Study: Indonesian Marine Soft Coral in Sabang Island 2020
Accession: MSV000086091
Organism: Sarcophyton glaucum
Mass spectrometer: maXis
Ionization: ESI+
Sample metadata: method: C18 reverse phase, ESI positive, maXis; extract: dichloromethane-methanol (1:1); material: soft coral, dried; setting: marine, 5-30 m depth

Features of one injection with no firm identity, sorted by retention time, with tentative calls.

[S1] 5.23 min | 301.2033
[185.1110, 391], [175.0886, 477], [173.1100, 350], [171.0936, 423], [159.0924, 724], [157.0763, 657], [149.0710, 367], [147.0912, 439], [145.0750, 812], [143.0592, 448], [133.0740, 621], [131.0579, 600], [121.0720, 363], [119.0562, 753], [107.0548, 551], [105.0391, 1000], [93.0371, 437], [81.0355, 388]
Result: Not annotated.

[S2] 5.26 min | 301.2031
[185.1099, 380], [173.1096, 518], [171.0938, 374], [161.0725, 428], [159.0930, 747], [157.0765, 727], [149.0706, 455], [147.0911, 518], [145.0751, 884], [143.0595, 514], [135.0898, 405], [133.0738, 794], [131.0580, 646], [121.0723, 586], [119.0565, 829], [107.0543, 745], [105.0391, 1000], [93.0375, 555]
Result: Unknown.

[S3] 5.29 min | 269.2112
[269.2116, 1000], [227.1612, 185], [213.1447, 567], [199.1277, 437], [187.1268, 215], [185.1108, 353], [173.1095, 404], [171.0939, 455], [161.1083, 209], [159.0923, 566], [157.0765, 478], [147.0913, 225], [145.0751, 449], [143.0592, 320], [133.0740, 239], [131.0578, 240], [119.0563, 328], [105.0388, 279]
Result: Unknown.

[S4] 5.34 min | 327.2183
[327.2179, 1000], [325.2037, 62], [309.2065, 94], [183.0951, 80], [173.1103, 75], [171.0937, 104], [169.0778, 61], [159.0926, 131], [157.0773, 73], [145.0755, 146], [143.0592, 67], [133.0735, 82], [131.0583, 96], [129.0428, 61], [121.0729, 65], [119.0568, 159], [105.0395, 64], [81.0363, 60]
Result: Losses from the precursor: H2O to 309.2065. Fragments with one fitting formula: 145.0755 C9H9N2+.

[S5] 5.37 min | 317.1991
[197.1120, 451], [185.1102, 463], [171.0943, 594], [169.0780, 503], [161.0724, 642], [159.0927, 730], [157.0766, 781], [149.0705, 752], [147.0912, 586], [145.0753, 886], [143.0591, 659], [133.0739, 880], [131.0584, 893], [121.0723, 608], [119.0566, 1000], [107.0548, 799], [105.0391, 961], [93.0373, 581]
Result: Not annotated.

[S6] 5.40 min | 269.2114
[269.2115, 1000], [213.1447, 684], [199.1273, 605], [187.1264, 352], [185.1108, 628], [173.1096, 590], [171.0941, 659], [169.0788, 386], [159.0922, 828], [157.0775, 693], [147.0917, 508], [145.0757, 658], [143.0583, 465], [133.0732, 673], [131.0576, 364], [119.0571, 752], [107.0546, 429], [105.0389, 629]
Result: Unassigned.

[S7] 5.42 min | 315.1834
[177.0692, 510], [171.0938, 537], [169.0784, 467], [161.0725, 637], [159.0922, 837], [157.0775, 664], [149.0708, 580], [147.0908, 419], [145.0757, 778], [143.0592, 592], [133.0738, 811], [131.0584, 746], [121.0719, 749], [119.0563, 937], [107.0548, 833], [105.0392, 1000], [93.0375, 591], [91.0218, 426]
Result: Fragments with one fitting formula: 145.0757 C9H9N2+.

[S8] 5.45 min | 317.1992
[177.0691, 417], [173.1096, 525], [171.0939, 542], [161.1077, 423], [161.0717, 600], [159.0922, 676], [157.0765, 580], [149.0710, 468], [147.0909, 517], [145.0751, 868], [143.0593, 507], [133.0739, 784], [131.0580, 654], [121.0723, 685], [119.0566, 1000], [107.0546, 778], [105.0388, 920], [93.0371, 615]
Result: Fragments with one fitting formula: 161.1077 C10H13N2+.

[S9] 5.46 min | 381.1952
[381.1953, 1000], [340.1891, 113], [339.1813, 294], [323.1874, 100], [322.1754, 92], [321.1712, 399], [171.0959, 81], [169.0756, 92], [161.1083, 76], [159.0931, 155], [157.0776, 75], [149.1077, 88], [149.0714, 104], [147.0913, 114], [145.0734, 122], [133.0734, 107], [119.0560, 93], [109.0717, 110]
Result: Fragments with one fitting formula: 149.1077 C9H13N2+.

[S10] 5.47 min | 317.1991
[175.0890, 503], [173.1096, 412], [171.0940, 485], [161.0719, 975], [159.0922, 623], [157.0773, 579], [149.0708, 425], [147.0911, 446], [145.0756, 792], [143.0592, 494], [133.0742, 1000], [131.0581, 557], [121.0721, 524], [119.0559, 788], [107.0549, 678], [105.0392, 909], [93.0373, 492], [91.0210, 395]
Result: Fragments with one fitting formula: 145.0756 C9H9N2+.

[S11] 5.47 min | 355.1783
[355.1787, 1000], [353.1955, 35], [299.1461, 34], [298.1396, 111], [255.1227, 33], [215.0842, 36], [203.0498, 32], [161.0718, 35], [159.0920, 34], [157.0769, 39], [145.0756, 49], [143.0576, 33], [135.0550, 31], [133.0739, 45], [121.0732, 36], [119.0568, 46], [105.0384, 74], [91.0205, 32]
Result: Fragments with one fitting formula: 145.0756 C9H9N2+.

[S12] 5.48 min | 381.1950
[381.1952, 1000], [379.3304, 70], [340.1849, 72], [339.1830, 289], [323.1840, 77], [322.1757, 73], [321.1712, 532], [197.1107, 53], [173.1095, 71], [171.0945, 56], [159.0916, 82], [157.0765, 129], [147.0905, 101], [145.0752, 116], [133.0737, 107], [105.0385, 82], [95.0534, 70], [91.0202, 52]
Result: Losses from the precursor: C2H2O to 339.1830.

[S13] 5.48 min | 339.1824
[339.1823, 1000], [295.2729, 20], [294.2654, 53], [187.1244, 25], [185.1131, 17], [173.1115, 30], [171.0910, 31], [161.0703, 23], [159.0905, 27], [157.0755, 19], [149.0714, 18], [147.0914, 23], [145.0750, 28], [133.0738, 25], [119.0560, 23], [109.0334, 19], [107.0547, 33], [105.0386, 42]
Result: No confident match or formula.

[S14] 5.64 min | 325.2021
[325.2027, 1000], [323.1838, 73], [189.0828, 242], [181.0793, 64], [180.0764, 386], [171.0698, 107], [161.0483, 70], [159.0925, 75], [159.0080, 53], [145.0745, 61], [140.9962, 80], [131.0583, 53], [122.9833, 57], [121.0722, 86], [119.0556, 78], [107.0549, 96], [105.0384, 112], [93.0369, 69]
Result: Unassigned.

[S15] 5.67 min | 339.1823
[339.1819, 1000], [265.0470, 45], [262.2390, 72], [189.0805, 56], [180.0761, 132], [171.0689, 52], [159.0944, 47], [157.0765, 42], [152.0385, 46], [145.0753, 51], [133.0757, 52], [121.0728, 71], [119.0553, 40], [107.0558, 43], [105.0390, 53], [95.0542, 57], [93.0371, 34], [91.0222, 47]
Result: No confident match or formula.

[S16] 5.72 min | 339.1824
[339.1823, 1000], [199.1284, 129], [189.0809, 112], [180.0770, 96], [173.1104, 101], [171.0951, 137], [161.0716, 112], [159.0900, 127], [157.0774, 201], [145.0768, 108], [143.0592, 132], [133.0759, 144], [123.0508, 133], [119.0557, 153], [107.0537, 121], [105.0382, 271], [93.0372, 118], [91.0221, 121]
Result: No annotation.

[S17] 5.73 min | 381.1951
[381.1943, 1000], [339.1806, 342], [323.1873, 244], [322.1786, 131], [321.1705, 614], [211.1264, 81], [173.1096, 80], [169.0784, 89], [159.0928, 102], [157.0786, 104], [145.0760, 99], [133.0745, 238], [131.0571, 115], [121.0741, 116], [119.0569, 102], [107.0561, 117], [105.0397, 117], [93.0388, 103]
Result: Fragments with one fitting formula: 145.0760 C9H9N2+.

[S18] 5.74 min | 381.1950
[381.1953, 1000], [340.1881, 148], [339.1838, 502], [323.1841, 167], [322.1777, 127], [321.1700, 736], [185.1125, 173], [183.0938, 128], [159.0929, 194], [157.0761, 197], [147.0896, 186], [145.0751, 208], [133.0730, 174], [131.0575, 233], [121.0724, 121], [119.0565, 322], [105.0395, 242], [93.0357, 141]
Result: Losses from the precursor: C2H2O to 339.1838.

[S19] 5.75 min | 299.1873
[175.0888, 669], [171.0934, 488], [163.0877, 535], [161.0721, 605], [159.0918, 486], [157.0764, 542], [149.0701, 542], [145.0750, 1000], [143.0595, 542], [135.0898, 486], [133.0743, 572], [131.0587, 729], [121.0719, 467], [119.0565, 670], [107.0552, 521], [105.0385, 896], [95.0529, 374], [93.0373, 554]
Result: No confident match or formula.

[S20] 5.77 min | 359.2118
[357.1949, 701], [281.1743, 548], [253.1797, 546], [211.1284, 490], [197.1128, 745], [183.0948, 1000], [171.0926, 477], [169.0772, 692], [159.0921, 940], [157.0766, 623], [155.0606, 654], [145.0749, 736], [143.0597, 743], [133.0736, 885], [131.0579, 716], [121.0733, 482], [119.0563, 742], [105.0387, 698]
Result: Fragments with one fitting formula: 155.0606 C10H7N2+.

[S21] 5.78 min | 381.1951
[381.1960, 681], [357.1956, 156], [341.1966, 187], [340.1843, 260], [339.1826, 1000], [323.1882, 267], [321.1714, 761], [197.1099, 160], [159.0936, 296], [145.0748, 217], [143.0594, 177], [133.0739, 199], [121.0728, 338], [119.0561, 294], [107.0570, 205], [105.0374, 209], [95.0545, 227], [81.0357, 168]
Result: Losses from the precursor: C2H2O to 339.1826.

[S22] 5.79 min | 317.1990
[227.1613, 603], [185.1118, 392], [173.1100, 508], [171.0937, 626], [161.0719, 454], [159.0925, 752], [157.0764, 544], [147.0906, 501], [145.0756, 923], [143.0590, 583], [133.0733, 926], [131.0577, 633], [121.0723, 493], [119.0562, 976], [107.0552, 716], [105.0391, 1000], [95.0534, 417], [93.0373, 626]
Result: Fragments with one fitting formula: 145.0756 C9H9N2+.

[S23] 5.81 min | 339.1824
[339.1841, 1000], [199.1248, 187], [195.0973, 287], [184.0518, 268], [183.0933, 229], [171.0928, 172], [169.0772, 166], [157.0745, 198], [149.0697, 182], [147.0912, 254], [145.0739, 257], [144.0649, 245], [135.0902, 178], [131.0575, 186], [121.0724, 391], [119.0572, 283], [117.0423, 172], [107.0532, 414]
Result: Not annotated.

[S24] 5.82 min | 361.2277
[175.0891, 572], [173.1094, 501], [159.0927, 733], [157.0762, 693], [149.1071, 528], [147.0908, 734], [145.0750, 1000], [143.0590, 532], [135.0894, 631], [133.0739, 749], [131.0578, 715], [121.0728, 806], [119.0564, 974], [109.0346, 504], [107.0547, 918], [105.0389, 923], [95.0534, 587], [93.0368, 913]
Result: Fragments with one fitting formula: 149.1071 C9H13N2+.

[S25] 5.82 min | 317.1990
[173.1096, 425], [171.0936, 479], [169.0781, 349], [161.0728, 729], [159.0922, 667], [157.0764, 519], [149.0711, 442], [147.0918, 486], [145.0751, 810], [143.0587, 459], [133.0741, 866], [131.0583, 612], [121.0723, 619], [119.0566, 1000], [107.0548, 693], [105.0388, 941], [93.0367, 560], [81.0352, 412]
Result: Not annotated.
